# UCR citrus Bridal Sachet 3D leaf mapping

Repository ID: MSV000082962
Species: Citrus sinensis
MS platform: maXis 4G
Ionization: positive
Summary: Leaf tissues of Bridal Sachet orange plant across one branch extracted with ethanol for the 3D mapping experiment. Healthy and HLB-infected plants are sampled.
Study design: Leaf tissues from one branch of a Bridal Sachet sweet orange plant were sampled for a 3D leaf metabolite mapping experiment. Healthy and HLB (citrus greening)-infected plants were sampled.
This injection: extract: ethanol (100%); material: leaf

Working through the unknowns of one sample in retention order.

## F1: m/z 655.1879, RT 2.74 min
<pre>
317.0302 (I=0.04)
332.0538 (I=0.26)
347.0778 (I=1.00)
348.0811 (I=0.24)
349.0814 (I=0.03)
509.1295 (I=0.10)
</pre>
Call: Composition C29H35O17+; not identified further.

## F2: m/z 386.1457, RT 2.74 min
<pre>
120.0412 (I=1.00)
121.0439 (I=0.05)
127.0363 (I=0.08)
138.0525 (I=0.27)
264.0926 (I=0.06)
282.0981 (I=0.37) = C13H16NO6+ loss of C4H8O3
283.0979 (I=0.04)
</pre>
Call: C17H24NO9+; most likely C17H23NO9 as [M+H]+. No structure assigned.

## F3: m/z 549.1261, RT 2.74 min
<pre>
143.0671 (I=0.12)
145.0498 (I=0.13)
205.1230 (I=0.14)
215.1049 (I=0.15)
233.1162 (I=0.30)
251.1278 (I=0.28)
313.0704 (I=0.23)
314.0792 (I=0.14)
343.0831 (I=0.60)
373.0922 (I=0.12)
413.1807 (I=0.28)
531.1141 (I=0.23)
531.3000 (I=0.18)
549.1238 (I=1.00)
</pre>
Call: Tentative composition C25H25O14+.

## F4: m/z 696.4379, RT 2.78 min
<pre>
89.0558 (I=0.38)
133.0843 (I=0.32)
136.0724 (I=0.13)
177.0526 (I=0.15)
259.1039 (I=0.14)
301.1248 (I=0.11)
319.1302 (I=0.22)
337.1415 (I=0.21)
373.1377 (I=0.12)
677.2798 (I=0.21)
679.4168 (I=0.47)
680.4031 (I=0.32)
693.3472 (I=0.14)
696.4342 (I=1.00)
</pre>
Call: Tentative composition C30H66NO16+. The call may need more than this one scan.

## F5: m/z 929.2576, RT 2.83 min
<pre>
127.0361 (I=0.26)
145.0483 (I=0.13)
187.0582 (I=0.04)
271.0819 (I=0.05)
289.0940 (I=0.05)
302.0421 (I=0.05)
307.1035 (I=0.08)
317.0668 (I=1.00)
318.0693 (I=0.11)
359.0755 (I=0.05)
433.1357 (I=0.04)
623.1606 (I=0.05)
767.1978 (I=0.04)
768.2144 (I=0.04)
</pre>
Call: Tentative composition C40H49O25+. This scan alone may not settle the call.

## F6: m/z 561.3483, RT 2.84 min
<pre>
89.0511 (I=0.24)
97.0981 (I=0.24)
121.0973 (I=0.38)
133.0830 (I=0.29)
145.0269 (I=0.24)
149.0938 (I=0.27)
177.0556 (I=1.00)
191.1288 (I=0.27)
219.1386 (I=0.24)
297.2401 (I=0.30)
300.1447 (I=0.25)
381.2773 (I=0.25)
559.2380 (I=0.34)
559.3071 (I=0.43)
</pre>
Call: Tentative composition C25H53O13+. This scan alone may not settle the call. Some main peaks are unassigned, so the spectrum may be mixed.

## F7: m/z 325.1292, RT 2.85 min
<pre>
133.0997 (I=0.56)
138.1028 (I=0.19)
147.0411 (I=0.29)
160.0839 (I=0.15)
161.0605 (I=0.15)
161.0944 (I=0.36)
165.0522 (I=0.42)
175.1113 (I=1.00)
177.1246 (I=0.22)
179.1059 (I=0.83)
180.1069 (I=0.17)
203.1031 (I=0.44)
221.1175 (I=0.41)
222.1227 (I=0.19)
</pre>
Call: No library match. No formula scored well.

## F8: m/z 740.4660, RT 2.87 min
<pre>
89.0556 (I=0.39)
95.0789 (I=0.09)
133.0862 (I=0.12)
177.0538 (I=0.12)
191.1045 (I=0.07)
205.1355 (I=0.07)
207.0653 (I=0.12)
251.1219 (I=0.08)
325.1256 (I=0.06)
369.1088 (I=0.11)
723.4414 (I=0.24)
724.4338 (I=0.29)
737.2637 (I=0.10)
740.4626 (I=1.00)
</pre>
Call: Tentative composition C32H70NO17+.

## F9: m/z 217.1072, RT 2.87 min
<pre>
95.0790 (I=0.06)
97.0604 (I=0.24)
129.0678 (I=0.06)
141.0674 (I=0.10)
141.0896 (I=0.09) = C8H13O2+ loss of C2H4O3
142.0761 (I=0.07)
157.0845 (I=1.00) = C8H13O3+ loss of C2H4O2
158.0898 (I=0.14)
181.1290 (I=0.08)
187.0887 (I=0.06)
187.1064 (I=0.07)
198.1524 (I=0.10)
201.1941 (I=0.08)
217.1111 (I=0.14)
</pre>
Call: Tentative composition C10H17O5+.
Ranked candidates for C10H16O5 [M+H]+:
5% [(2S,3S,4S)-3-acetyloxy-2-methyloxan-4-yl] acetate, CC(=O)OC1CCOC(C)C1OC(C)=O
5% [(1R,3R)-3-acetyloxy-5-hydroxycyclohexyl] acetate, CC(=O)OC1CC(O)CC(OC(C)=O)C1
5% (6-acetyloxy-2-methyloxan-3-yl) acetate, CC(=O)OC1CCC(OC(C)=O)C(C)O1
4% methyl (2S,4R,6S)-4-acetyloxy-6-methyloxane-2-carboxylate, COC(=O)C1CC(OC(C)=O)CC(C)O1
81% none of these

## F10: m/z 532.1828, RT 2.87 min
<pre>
127.0361 (I=0.23)
147.0418 (I=0.30)
149.0928 (I=0.20)
167.0714 (I=0.82) = C12H9N+•
201.0508 (I=0.73)
213.0512 (I=0.41)
233.1525 (I=0.23) = C15H21O2+
320.0653 (I=0.23) = C19H12O5+•
335.0951 (I=0.54) = C13H19O10+ loss of C13H11NO
355.1288 (I=0.24)
367.1217 (I=0.88) = C14H23O11+ loss of C12H7N
385.1304 (I=1.00) = C24H19NO4+•
386.1340 (I=0.30)
529.2451 (I=0.23)
</pre>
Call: Tentative composition C26H30NO11+.

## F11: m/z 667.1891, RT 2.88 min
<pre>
272.0682 (I=0.05)
300.0629 (I=0.09)
303.0513 (I=0.11)
328.0572 (I=0.10)
346.0716 (I=0.11)
361.0925 (I=1.00) = C18H17O8+
362.0969 (I=0.15)
363.0995 (I=0.06)
667.1868 (I=0.09) = C30H35O17+ precursor
</pre>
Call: Tentatively COc1cc(-c2cc(=O)c3c(O)c(OC)c(O)c(OC)c3o2)ccc1OC1OC(COC(=O)CC(C)(O)CC(=O)O)C(O)C(O)C1O or a related isomer (C30H34O17, [M+H]+).
Ranked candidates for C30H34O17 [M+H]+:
13% COc1cc(-c2cc(=O)c3c(O)c(OC)c(OC4OC(COC(=O)CC(C)(O)CC(=O)O)C(O)C(O)C4O)c(OC)c3o2)ccc1O
9% COc1cc(-c2cc(=O)c3c(O)c(OC)c(O)c(OC)c3o2)ccc1OC1OC(COC(=O)CC(C)(O)CC(=O)O)C(O)C(O)C1O
7% COc1cc(-c2cc(=O)c3c(O)c(OC)c(OC4OC(COC(=O)CC(C)(O)CC(=O)O)C(O)C(O)C4O)cc3o2)cc(OC)c1O (in silico)
71% none of these

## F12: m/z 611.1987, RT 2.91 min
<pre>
177.0532 (I=0.17) = C10H9O3+
219.1019 (I=0.11) = C13H15O3+
258.0527 (I=0.13) = C14H10O5+•
286.0472 (I=0.19) = C15H10O6+•
287.0490 (I=0.08)
301.0722 (I=1.00)
302.0758 (I=0.08)
303.0847 (I=0.50) = C16H15O6+
361.0938 (I=0.35) = C11H21O13+
463.1247 (I=0.45) = C22H23O11+ loss of C6H12O4
464.1289 (I=0.09)
465.1328 (I=0.10)
609.1859 (I=0.13)
609.3499 (I=0.16)
</pre>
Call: Composition C28H35O15+; not identified further. Class: Flavonoids.

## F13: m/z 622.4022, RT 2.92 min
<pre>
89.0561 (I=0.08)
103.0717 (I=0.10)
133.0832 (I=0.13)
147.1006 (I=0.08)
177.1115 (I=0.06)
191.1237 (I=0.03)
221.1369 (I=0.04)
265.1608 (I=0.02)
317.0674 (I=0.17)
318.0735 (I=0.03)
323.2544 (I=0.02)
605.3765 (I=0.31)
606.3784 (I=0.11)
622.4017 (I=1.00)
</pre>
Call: Tentative composition C27H60NO14+. This scan alone may not settle the call.

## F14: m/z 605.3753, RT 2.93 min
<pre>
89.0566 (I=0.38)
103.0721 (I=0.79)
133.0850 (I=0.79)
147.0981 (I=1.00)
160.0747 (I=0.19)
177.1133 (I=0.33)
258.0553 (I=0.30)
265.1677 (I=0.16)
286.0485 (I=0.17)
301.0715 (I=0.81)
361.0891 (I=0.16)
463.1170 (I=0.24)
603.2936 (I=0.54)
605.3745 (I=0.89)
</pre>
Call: Tentative composition C27H57O14+. Some main peaks are unassigned, so the spectrum may be mixed.

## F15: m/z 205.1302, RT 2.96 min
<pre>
93.0676 (I=0.04)
95.0770 (I=0.05)
121.1050 (I=0.02)
127.0753 (I=0.03)
131.0850 (I=0.03) = C10H11+ loss of H7N2NaO
135.0319 (I=0.05)
145.1199 (I=0.03)
149.1272 (I=0.05)
178.1205 (I=0.23) = C9H17NNaO+ loss of HCN
187.0384 (I=0.04)
196.1361 (I=0.03)
202.0413 (I=0.02)
205.1311 (I=1.00) = C10H18N2NaO+ precursor
</pre>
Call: Tentative composition C10H18N2NaO+. This scan alone may not settle the call.

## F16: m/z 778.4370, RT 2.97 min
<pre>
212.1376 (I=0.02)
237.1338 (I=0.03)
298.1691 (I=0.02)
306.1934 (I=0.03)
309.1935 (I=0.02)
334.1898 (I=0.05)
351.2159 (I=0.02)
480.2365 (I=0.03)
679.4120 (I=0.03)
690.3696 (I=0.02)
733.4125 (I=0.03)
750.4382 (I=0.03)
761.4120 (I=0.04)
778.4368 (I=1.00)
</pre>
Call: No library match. No formula scored well. Neutral losses: CO to 750.4382, CH3NO to 733.4125.

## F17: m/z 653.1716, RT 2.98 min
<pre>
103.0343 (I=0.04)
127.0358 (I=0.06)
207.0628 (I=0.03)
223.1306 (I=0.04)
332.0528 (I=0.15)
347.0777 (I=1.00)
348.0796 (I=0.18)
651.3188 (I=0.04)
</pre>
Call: Composition C29H33O17+; not identified further. This scan alone may not settle the call.

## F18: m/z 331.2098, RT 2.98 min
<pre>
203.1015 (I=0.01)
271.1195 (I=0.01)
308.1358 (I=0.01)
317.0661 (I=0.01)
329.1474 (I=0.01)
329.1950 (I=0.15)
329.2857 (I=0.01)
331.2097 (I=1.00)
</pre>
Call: Composition C15H32NaO6+; not identified further. This ion alone may not settle the call.

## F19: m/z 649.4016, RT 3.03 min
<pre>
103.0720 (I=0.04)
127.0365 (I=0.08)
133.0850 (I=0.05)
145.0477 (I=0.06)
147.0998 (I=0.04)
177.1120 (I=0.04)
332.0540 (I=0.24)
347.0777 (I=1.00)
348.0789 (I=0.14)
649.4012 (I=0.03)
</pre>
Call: Tentative composition C29H61O15+. This ion alone may not settle the call.

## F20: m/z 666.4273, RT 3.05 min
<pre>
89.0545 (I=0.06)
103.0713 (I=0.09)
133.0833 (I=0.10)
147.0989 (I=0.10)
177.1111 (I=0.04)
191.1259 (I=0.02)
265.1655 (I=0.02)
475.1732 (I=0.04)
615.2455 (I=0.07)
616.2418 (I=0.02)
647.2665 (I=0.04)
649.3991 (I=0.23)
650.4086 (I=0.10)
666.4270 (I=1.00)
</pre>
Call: C29H64NO15+; most likely C29H60O15 as [M+NH4]+. No structure assigned.

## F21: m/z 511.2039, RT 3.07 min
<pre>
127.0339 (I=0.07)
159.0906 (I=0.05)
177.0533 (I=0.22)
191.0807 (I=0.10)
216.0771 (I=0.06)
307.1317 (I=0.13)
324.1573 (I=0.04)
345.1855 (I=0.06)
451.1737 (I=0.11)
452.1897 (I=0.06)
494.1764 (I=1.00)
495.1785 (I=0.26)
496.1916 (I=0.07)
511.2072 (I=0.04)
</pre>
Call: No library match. No formula scored well. Neutral losses: NH3 to 494.1764. Low-mass fragments fit 159.0906 C10H11N2+.

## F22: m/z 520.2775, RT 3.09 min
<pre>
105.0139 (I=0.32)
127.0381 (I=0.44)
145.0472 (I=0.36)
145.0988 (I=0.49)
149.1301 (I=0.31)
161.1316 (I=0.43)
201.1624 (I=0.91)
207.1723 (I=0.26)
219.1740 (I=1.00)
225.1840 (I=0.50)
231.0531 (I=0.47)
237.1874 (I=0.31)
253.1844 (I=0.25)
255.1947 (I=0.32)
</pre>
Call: Tentative composition C24H42NO11+. This scan alone may not settle the call.

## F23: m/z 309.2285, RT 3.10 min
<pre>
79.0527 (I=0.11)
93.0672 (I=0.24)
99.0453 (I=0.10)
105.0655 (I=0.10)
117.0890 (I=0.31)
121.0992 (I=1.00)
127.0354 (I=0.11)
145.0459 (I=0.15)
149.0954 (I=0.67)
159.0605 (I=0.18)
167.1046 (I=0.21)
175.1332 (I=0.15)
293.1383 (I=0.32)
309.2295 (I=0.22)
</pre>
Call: Tentative composition C15H33O6+. This scan alone may not settle the call. Some main peaks are unassigned, so the spectrum may be mixed.

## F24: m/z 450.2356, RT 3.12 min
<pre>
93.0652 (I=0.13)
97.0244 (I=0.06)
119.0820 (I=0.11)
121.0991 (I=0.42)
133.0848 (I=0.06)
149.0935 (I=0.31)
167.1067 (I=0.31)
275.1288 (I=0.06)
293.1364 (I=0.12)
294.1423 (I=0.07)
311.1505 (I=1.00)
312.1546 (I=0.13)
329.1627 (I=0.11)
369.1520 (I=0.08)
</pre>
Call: Tentative composition C20H36NO10+. This ion alone may not settle the call. Some main peaks are unassigned, so the spectrum may be mixed.

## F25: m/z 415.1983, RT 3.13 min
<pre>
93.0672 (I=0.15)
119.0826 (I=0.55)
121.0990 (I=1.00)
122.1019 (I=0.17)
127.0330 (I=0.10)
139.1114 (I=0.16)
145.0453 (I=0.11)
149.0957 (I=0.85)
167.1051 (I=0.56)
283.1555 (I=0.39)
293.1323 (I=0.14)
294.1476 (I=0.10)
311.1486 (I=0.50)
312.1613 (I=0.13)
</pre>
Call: Tentative composition C20H31O9+. This scan alone may not settle the call.

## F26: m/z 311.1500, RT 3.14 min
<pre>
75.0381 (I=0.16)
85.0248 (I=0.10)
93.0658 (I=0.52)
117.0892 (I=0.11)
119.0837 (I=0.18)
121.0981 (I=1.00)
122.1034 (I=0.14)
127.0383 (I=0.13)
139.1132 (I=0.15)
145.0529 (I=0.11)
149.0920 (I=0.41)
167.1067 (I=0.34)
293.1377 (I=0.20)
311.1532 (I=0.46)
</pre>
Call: Tentative composition C16H23O6+. This scan alone may not settle the call. Some main peaks are unassigned, so the spectrum may be mixed.

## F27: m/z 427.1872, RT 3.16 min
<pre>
89.0559 (I=0.07)
121.0624 (I=0.06)
144.0783 (I=0.75)
147.0414 (I=0.16)
149.0945 (I=0.07) = C10H13O+
177.0550 (I=0.09) = C10H9O3+
186.0900 (I=0.19) = C12H12NO+
265.1339 (I=1.00) = C17H17N2O+ loss of C6H10O5
266.1355 (I=0.10)
307.1400 (I=0.10) = C16H21NO5+•
308.1435 (I=0.08)
341.0514 (I=0.07)
405.1744 (I=0.07)
425.2462 (I=0.08)
</pre>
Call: Tentative composition C23H27N2O6+.

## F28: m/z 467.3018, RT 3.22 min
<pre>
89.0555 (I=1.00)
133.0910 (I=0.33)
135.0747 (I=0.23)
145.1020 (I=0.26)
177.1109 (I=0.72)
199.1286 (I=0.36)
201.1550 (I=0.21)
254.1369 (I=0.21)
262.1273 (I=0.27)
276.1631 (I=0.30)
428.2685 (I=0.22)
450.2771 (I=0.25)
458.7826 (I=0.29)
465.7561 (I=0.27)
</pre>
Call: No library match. No formula scored well.

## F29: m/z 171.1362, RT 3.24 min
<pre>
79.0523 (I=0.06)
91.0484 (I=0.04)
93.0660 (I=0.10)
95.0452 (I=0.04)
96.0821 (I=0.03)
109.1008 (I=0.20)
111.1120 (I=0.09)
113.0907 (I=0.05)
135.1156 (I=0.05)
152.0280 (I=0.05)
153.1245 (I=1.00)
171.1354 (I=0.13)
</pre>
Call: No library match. No formula scored well. Neutral losses: H2O to 153.1245. Low-mass fragments fit 109.1008 C8H13+.
